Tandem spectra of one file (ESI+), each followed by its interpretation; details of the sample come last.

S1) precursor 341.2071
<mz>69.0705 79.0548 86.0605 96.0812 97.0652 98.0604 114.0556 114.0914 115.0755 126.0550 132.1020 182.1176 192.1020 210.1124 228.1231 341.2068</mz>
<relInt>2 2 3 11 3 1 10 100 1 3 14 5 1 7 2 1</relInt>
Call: Assigned ions: 210.1124 C11H16NO3+, 182.1176 C10H16NO2+, 132.1020 C6H14NO2+, 114.0914 C6H12NO+, 114.0556 C5H8NO2+, 96.0812 C6H10N+. Likely formula C17H28N2O5 ([M+H]+, ion C17H29N2O5+). Estimated probability 0.88. Elutes at 4.5 min.
Ranked candidates for C17H28N2O5 [M+H]+: 14% CC1CC(=O)N(CCCCCC(=O)NCCCCCC(=O)O)C1=O (in silico) | 86% none of these

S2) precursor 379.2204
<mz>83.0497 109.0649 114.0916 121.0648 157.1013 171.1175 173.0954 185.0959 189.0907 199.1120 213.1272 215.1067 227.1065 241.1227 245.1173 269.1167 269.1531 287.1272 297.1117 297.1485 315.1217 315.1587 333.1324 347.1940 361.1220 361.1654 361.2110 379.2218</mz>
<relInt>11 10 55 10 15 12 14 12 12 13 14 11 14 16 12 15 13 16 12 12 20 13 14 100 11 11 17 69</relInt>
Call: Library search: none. No formula scored well. Precursor loses H2O to 361.2110. Small ions: 171.1175 C13H15+, 157.1013 C12H13+, 114.0916 C6H12NO+, 109.0649 C7H9O+, 83.0497 C5H7O+. Elutes at 4.5 min.

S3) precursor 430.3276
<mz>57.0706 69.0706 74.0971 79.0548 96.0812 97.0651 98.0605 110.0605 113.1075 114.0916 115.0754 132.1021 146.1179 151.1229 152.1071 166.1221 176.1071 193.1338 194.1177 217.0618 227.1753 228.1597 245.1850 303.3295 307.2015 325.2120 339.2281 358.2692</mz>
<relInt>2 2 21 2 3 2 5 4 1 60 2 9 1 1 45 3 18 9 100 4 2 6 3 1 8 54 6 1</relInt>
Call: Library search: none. No formula scored well. Small ions: 152.1071 C9H14NO+, 132.1021 C6H14NO2+, 114.0916 C6H12NO+, 74.0971 C4H12N+. Elutes at 4.5 min.

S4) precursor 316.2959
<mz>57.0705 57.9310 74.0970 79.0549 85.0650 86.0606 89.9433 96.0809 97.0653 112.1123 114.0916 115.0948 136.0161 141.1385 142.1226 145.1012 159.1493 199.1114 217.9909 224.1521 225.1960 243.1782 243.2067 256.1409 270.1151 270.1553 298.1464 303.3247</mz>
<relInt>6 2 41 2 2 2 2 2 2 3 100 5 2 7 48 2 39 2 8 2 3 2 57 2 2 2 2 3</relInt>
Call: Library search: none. No formula scored well. Small ions: 159.1493 C8H19N2O+, 114.0916 C6H12NO+, 74.0970 C4H12N+, 57.0705 C4H9+. Elutes at 4.4 min.

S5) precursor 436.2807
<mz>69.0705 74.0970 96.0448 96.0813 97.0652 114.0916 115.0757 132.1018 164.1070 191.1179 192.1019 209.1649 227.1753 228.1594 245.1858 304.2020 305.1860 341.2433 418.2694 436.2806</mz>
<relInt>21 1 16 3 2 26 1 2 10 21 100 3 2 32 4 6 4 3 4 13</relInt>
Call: Peaks explained: 228.1594 C12H22NO3+, 192.1019 C11H14NO2+, 191.1179 C11H15N2O+, 114.0916 C6H12NO+, 96.0448 C5H6NO+, 69.0705 C5H9+. Likely formula C23H37N3O5 ([M+H]+, ion C23H38N3O5+). Estimated probability 0.88. Elutes at 4.5 min.

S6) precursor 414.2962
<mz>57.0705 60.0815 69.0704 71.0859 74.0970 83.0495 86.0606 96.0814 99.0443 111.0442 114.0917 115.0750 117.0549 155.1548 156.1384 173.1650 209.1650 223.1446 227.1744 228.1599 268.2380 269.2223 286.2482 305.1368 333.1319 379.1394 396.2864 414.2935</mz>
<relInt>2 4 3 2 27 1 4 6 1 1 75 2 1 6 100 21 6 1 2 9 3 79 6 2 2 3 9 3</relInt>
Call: Likely formula C21H39N3O5 ([M+H]+, ion C21H40N3O5+). This scan alone may not settle the call. Estimated probability 0.71. Elutes at 4.3 min.

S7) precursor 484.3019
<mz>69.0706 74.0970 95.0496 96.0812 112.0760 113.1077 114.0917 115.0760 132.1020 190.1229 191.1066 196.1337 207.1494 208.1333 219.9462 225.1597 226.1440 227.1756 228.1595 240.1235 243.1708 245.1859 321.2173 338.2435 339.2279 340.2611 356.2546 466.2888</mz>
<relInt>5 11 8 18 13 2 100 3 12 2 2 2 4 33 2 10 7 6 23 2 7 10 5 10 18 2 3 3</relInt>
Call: Fragment formulas: 208.1333 C12H18NO2+, 114.0917 C6H12NO+. Tentative composition C24H42N3O7+. Estimated probability 0.55. Elutes at 4.3 min.

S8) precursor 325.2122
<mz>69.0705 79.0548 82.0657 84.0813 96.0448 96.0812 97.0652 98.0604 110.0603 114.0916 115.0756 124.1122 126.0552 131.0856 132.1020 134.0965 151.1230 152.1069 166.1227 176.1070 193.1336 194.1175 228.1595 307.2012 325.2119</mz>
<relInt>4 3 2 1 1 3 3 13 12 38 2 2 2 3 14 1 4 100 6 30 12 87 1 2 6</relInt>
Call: Main product ions: 194.1175 C11H16NO2+, 152.1069 C9H14NO+, 114.0916 C6H12NO+. Likely formula C17H28N2O4 ([M+H]+, ion C17H29N2O4+). Estimated probability 0.84. Elutes at 4.5 min.
Ranked candidates for C17H28N2O4 [M+H]+: 10% C#CCCC(=O)NCCCCCC(=O)NCCCCCC(=O)O (in silico) | 90% none of these

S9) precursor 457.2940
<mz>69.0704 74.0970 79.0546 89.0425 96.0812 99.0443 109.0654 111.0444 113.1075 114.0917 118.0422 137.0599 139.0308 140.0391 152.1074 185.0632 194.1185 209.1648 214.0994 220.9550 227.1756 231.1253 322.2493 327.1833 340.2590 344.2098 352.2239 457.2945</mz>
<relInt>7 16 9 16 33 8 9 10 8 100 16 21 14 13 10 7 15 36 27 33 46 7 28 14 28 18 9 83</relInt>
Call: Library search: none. No formula scored well. Small ions: 152.1074 C9H14NO+, 114.0917 C6H12NO+, 111.0444 C6H7O2+, 96.0812 C6H10N+, 74.0970 C4H12N+. Elutes at 4.5 min.

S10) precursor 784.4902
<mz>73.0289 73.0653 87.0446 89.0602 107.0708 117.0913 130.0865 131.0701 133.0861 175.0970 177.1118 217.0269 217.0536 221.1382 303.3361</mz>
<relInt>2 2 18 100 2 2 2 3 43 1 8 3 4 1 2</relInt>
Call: Fragments: 133.0861 C6H13O3+, 89.0602 C4H9O2+, 87.0446 C4H7O2+. [M+NH4]+ of C34H70O18, probably HO-PEG17-OH, OCCOCCOCCOCCOCCOCCOCCOCCOCCOCCOCCOCCOCCOCCOCCOCCOCCO. Class: Organooxygen compounds. Estimated probability 0.87. Elutes at 4.5 min.
Ranked candidates for C34H70O18 [M+NH4]+: 87% HO-PEG17-OH, OCCOCCOCCOCCOCCOCCOCCOCCOCCOCCOCCOCCOCCOCCOCCOCCOCCO | 13% none of these

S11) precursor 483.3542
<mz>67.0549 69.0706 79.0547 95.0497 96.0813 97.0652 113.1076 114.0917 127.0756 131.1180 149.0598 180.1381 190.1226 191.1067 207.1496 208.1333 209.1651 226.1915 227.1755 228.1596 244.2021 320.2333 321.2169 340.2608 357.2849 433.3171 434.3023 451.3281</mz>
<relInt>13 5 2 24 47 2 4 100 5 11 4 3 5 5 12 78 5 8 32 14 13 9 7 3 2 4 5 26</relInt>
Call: Fragment formulas: 228.1596 C12H22NO3+, 227.1755 C12H23N2O2+, 208.1333 C12H18NO2+, 114.0917 C6H12NO+, 96.0813 C6H10N+, 95.0497 C6H7O+. Likely formula C25H46N4O5 ([M+H]+, ion C25H47N4O5+). Estimated probability 0.87. Elutes at 4.5 min.

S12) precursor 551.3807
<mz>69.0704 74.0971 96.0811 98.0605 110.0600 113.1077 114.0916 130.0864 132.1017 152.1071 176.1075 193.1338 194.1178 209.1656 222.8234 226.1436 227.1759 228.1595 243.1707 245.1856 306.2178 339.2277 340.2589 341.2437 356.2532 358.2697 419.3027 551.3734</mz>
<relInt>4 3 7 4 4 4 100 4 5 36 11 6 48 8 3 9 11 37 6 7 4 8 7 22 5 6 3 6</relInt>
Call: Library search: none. No formula scored well. Small ions: 152.1071 C9H14NO+, 114.0916 C6H12NO+, 96.0811 C6H10N+. Elutes at 4.5 min.

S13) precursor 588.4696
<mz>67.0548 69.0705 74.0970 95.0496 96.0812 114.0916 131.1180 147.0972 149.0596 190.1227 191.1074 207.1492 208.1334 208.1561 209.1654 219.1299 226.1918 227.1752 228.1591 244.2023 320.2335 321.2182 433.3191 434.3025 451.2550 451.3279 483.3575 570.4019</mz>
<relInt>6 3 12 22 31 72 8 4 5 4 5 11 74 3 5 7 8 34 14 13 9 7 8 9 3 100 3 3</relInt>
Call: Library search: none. No formula scored well. Small ions: 131.1180 C6H15N2O+, 114.0916 C6H12NO+, 96.0812 C6H10N+, 95.0496 C6H7O+, 74.0970 C4H12N+. Elutes at 4.5 min.

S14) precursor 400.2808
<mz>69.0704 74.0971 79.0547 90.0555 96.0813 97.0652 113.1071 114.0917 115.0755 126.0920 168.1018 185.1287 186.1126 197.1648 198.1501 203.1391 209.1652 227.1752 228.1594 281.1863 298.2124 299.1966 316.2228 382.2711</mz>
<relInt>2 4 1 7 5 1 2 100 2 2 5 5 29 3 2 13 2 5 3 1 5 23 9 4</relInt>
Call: Likely formula C20H37N3O5 ([M+H]+, ion C20H38N3O5+). Estimated probability 0.75. Elutes at 4.4 min.

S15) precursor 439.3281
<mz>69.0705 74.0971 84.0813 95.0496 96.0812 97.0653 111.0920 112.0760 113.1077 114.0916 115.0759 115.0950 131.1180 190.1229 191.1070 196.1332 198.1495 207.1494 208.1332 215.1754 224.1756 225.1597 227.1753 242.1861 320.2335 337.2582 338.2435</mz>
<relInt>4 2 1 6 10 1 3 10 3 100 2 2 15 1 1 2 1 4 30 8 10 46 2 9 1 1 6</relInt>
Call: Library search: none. No formula scored well. Small ions: 131.1180 C6H15N2O+, 114.0916 C6H12NO+, 112.0760 C6H10NO+, 96.0812 C6H10N+, 95.0496 C6H7O+. Elutes at 4.4 min.

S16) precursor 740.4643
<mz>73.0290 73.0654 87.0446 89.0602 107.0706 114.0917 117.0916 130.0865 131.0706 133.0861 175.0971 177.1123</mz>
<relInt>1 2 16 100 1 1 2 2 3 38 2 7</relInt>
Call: Assigned ions: 177.1123 C8H17O4+, 133.0861 C6H13O3+, 89.0602 C4H9O2+, 87.0446 C4H7O2+. [M+NH4]+ of C32H66O17, probably HO-PEG16-OH, OCCOCCOCCOCCOCCOCCOCCOCCOCCOCCOCCOCCOCCOCCOCCOCCO. Class: Organooxygen compounds. Estimated probability 0.84. Elutes at 4.3 min.
Ranked candidates for C32H66O17 [M+NH4]+: 84% HO-PEG16-OH, OCCOCCOCCOCCOCCOCCOCCOCCOCCOCCOCCOCCOCCOCCOCCOCCO | 16% none of these

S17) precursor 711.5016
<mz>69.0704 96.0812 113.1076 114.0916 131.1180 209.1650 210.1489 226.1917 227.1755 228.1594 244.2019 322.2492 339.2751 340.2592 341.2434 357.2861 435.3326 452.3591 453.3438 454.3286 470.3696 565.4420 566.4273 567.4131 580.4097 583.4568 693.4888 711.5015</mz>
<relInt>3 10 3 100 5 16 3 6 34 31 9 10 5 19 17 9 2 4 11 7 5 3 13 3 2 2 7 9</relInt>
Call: Fragments: 228.1594 C12H22NO3+, 227.1755 C12H23N2O2+, 209.1650 C12H21N2O+, 114.0916 C6H12NO+. Tentative composition C36H67N6O8+. Estimated probability 0.60. Elutes at 4.4 min.
Ranked candidates for C36H66N6O8 [M+H]+: 10% NC(=O)CCCCCNC(=O)CCCCCNC(=O)CCCCCNC(=O)CCCCCNC(=O)CCCCCNC(=O)CCCCC(=O)O (in silico) | 90% none of these

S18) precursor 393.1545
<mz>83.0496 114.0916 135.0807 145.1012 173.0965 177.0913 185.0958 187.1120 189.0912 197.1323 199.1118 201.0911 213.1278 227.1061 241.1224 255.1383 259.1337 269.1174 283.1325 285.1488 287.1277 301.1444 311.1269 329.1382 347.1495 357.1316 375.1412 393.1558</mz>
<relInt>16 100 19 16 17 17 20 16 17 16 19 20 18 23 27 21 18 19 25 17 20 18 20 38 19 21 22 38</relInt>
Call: Fragments: 255.1383 C17H19O2+, 241.1224 C16H17O2+, 201.0911 C13H13O2+, 185.0958 C13H13O+. Likely formula C20H24O8 ([M+H]+, ion C20H25O8+). Estimated probability 0.91. Elutes at 4.5 min.

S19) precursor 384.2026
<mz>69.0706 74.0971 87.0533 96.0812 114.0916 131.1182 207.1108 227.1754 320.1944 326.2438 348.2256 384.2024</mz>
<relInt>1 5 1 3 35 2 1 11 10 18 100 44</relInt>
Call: Tentative composition C19H30NO7+. This scan alone may not settle the call. Much of the strong signal is not assigned to this ion. Elutes at 4.4 min.

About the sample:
Source given for the study: environmental samples
Acquired on: Q Exactive HF
Preparation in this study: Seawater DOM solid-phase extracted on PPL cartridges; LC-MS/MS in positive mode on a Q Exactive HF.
Sample metadata: method: LC-MS/MS positive mode, Q Exactive HF; extract: PPL solid-phase extraction; material: seawater dissolved organic matter; setting: incubation experiment E1
Title: LC-MS/MS based non-targeted metabolomics from PPL solid-phase-extracted DOM from EXPORTS
Tags: DOM, LC-MS/MS
MassIVE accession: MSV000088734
